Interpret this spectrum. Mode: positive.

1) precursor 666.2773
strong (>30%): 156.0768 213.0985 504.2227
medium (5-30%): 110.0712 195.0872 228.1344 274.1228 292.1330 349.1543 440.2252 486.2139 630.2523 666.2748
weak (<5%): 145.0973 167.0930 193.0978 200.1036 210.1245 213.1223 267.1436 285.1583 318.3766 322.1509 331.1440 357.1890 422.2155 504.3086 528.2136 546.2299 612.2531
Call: Neutral losses: C6H10O5 to 504.2227. Low-mass fragments fit 156.0768 C6H10N3O2+, 110.0712 C5H8N3+. Formula: undetermined. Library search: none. Elutes at 42 s.

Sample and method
Organism: Burkholderia
MS platform: Orbitrap ID-X
Study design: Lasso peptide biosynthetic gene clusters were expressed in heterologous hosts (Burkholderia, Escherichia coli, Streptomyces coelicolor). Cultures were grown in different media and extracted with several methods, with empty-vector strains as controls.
Medium: 2S4G
Method: Orbitrap ID-X LC-MS/MS
Extract: methanol pellet extraction
Study: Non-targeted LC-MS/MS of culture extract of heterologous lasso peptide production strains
